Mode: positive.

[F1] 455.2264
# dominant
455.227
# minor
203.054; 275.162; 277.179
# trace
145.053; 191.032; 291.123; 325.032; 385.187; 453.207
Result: Tentative composition C21H36NaO9+. Retention time: 3.9 min.

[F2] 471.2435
# dominant
111.117 [C8H15+]; 129.127 [C8H17O+]; 145.050 [C6H9O4+]
# major
85.030 [C4H5O2+]; 97.029 [C5H5O2+]; 121.064; 127.039 [C6H7O3+]; 149.096 [C10H13O+]; 307.154; 469.207
Result: Tentatively CC(C)CCC(O)CCOC1OC(CO)C(O)C(O)C1OC1OC(CO)C(O)C(O)C1O or a related isomer (C20H38O12, [M+H]+). Class: Fatty Acyls. Retention time: 3.6 min.
Chance of each structure for C20H38O12 [M+H]+: 65% CC(C)CCC(O)CCOC1OC(CO)C(O)C(O)C1OC1OC(CO)C(O)C(O)C1O | 35% something else

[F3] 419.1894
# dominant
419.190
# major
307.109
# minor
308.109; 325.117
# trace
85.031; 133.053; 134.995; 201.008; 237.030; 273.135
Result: Ion formula C17H32NaO10+; adduct and structure open. This ion alone may not settle the call. Retention time: 3.5 min.

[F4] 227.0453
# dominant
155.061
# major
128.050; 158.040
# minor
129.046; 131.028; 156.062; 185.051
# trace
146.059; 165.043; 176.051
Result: Formula candidates: C12H7N2O3+, score 0.50. Top candidate: [M+H]+ of C12H6N2O3. If C12H7N2O3+: peaks explained: 155.061 C10H7N2+, 129.046 C8H5N2+, 128.050 C9H6N+. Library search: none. Retention time: 6.0 min.

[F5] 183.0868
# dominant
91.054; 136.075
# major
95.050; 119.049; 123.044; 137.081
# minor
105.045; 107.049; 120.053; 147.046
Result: Ion formula C6H15O6+; adduct and structure open. Much of the strong signal is not assigned to this ion. Retention time: 0.3 min.

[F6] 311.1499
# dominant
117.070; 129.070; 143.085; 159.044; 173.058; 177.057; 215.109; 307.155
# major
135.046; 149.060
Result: Fragments with one fitting formula: 143.085 C11H11+, 129.070 C10H9+, 117.070 C9H9+. No formula scored well. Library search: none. Retention time: 5.1 min.

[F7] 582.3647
# dominant
251.202 [C16H27O2+]
# major
233.190; 260.129 [C15H18NO3+]; 269.213; 278.140 [C15H20NO4+]
# minor
95.086 [C7H11+]; 215.109; 215.179; 242.118 [C15H16NO2+]; 547.327 [C31H47O8+]
Result: Tentative composition C31H52NO9+. Retention time: 5.2 min.

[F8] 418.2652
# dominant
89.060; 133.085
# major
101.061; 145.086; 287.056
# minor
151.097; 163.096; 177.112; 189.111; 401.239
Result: Mass differences fit NH3 to 401.239. Fragments with one fitting formula: 151.097 C6H15O4+, 145.086 C7H13O3+, 89.060 C4H9O2+. No formula scored well. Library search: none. Retention time: 3.2 min.

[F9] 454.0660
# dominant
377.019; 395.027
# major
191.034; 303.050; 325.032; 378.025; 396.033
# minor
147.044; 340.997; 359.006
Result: Formula candidates: C17H17N3O10P+, score 0.10. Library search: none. Retention time: 4.0 min.

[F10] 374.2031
# dominant
195.124 [C8H19O5+]
# major
89.059 [C4H9O2+]; 133.086 [C6H13O3+]; 151.097 [C6H15O4+]
# minor
81.034 [C5H5O+]; 85.029 [C4H5O2+]; 89.044; 127.040; 145.050 [C6H9O4+]; 217.102
Result: Tentatively OCCOCCOCCOCCOC1OC(CO)C(O)C(O)C1O or a related isomer (C14H28O10, [M+NH4]+). Class: Organooxygen compounds. Retention time: 0.6 min.
Chance of each structure for C14H28O10 [M+NH4]+: 66% OCCOCCOCCOCCOC1OC(CO)C(O)C(O)C1O | 34% something else

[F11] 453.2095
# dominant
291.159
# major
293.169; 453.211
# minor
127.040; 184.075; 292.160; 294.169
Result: Likely formula C21H34O9 ([M+Na]+, ion C21H34NaO9+). Retention time: 4.4 min.

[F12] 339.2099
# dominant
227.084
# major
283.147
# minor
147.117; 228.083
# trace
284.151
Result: Mass differences fit C4H8 to 283.147. Fragments with one fitting formula: 147.117 C11H15+. No formula scored well. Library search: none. Retention time: 7.5 min.

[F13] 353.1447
# dominant
141.019 [C6H5O4+]; 159.102 [C8H15O3+]
# major
177.113 [C8H17O4+]
# minor
85.065 [C5H9O+]; 95.013 [C5H3O2+]; 103.076 [C5H11O2+]; 113.022; 131.034 [C5H7O4+]; 159.029 [C6H7O5+]; 160.107
Result: Likely formula C14H24O10 ([M+H]+, ion C14H25O10+). This ion alone may not settle the call. Retention time: 2.9 min.

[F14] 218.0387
# dominant
218.038 [C10H8N3OS+ (precursor)]
# major
191.027 [C9H7N2OS+]
# minor
144.082; 147.056 [C8H7N2O+]; 192.029; 193.024
# trace
200.128
Result: [M+H]+ of C10H7N3OS, probably 5-Hydroxythiabendazole, Oc1ccc2nc(-c3cscn3)[nH]c2c1. Retention time: 1.6 min.
Chance of each structure for C10H7N3OS [M+H]+: 80% 5-Hydroxythiabendazole, Oc1ccc2nc(-c3cscn3)[nH]c2c1 | 5% 2-(1,3-thiazol-4-yl)-1H-benzimidazol-4-ol, Oc1cccc2[nH]c(-c3cscn3)nc12 | 15% something else

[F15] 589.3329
# dominant
327.214 [C16H32NaO5+]; 589.335 [C31H50NaO9+ (precursor)]
# major
328.217
# minor
251.203; 285.110 [C15H18NaO4+]; 329.213 [C21H29O3+]; 343.173 [C15H28NaO7+]
# trace
587.348
Result: Tentatively CC1(CO)C2CC3(C(C=O)CCC13)C(OC(=O)CCCCCCCC(O)C(O)CCCCCCO)C=C2C(=O)O or a related isomer (C31H50O9, [M+Na]+). Retention time: 5.4 min.
Chance of each structure for C31H50O9 [M+Na]+: 55% CC1(CO)C2CC3(C(C=O)CCC13)C(OC(=O)CCCCCCCC(O)C(O)CCCCCCO)C=C2C(=O)O | 45% something else

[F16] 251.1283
# dominant
163.112 [C11H15O+]
# major
99.081 [C6H11O+]; 105.071 [C8H9+]; 145.101 [C11H13+]; 148.088 [C10H12O+•]; 164.116
# minor
107.049 [C7H7O+]; 121.065 [C8H9O+]; 131.087 [C10H11+]; 159.120
Result: Likely formula C14H18O4 ([M+H]+, ion C14H19O4+). Retention time: 4.1 min.

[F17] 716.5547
# dominant
89.060 [C4H9O2+]; 133.087 [C6H13O3+]; 177.113 [C8H17O4+]; 503.306 [C22H47O12+]
# major
716.554 [C36H78NO12+ (precursor)]
# minor
221.138 [C10H21O5+]; 415.257; 459.280 [C20H43O11+]; 504.310; 577.534
Result: Likely formula C36H74O12 ([M+NH4]+, ion C36H78NO12+). Class: Organooxygen compounds. Retention time: 8.4 min.
Chance of each structure for C36H74O12 [M+NH4]+: 46% CCCCCCCCCCCCCCOCCOCCOCCOCCOCCOCCOCCOCCOCCOCCOCCO | 54% something else

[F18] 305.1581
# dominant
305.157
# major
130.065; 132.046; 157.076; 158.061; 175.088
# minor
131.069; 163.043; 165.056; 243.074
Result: No formula scored well. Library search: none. Retention time: 2.3 min.

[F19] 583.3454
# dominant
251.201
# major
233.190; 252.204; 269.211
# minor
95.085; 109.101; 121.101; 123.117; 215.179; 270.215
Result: Fragments with one fitting formula: 123.117 C9H15+, 109.101 C8H13+. No formula scored well. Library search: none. Retention time: 5.1 min.

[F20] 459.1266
# dominant
299.092 [C17H15O5+]
# major
107.049 [C7H7O+]; 193.050 [C10H9O4+]; 459.123 [C21H24NaO10+ (precursor)]
# minor
107.086 [C8H11+]; 300.097; 301.073; 349.061; 456.230; 457.241
Result: Tentatively Phloridzin, O=C(CCc1ccc(O)cc1)c1c(O)cc(O)cc1OC1OC(CO)C(O)C(O)C1O or a related isomer (C21H24O10, [M+Na]+). Class: Flavonoids. This ion alone may not settle the call. Retention time: 4.2 min.

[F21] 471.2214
# dominant
309.168 [C15H26NaO5+]
# major
310.172
# minor
471.221 [C21H36NaO10+ (precursor)]
# trace
307.153
Result: Tentative composition C21H36NaO10+. Retention time: 4.0 min.

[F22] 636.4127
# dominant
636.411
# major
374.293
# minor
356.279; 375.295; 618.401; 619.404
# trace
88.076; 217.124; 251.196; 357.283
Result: Mass differences fit H2O to 618.401. Fragments with one fitting formula: 88.076 C4H10NO+. No formula scored well. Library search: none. Retention time: 5.2 min.

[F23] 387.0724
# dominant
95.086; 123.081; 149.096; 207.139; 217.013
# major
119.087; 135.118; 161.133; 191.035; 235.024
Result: Fragments with one fitting formula: 161.133 C12H17+, 149.096 C10H13O+, 123.081 C8H11O+, 95.086 C7H11+. No formula scored well. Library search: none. Retention time: 3.2 min.

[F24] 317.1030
# dominant
165.055 [C9H9O3+]
# major
123.045 [C7H7O2+]; 147.046
# minor
105.033; 149.060 [C9H9O2+]; 153.057; 166.060; 179.068; 207.062; 303.054
Result: Tentative composition C17H17O6+. This spectrum alone may not be enough to confirm it. Retention time: 3.6 min.

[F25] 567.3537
# dominant
251.201 [C16H27O2+]
# major
233.191 [C16H25O+]; 252.204; 269.213 [C16H29O3+]
# minor
95.085 [C7H11+]; 109.101 [C8H13+]; 123.118; 125.095; 215.180 [C16H23+]; 270.215
Result: Tentative composition C31H51O9+. Retention time: 5.4 min.
Chance of each structure for C31H50O9 [M+H]+: 18% CC1(CO)C2CC3(C(C=O)CCC13)C(OC(=O)CCCCCCCC(O)C(O)CCCCCCO)C=C2C(=O)O | 82% something else

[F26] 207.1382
# dominant
95.085 [C7H11+]; 149.097 [C10H13O+]
# major
93.071 [C7H9+]; 105.071 [C8H9+]; 107.085; 119.086 [C9H11+]; 121.101 [C9H13+]; 123.080
# minor
131.085 [C10H11+]; 159.079
Result: Likely formula C13H18O2 ([M+H]+, ion C13H19O2+). Retention time: 3.3 min.
Chance of each structure for C13H18O2 [M+H]+: 6% 4-Oxo-b-ionone, CC(=O)C=CC1=C(C)C(=O)CCC1(C)C | 4% 3,5,5-trimethyl-4-[(E)-3-oxobut-1-enyl]cyclohex-3-en-1-one, CC(=O)C=CC1=C(C)CC(=O)CC1(C)C | 90% something else

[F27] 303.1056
# dominant
139.039 [C7H7O3+]
# major
95.049 [C6H7O+]; 121.029 [C7H5O2+]
# minor
122.060; 124.076; 138.056; 140.038; 144.046; 203.053 [C6H12NaO6+]; 303.106 [C11H20NaO8+ (precursor)]
Result: Likely formula C11H20O8 ([M+Na]+, ion C11H20NaO8+). This scan alone may not settle the call. Retention time: 0.5 min.

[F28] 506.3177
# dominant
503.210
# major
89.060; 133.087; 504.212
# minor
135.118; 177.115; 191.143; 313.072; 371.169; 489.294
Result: Fragments with one fitting formula: 133.087 C6H13O3+, 89.060 C4H9O2+. No formula scored well. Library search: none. Retention time: 3.5 min.

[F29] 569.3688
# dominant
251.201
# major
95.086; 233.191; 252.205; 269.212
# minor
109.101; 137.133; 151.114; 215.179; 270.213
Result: Fragments with one fitting formula: 137.133 C10H17+, 95.086 C7H11+. No formula scored well. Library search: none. Retention time: 5.1 min.

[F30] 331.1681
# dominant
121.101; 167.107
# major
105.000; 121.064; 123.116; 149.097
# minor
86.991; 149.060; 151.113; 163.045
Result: Fragments with one fitting formula: 151.113 C10H15O+, 121.101 C9H13+. No formula scored well. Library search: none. Retention time: 3.8 min.

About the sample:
Source given for the study: food metagenome
Instrument: maXis
Preparation in this study: Global FoodOmics ethanol extraction; C18 reversed-phase UHPLC; Bruker maXis Impact QTOF, positive polarity data-dependent LC-MS/MS.
Setting: food
Extract: ethanol
Food type: Apple_raw
Material: honey crisp apple couple of weeks old
Method: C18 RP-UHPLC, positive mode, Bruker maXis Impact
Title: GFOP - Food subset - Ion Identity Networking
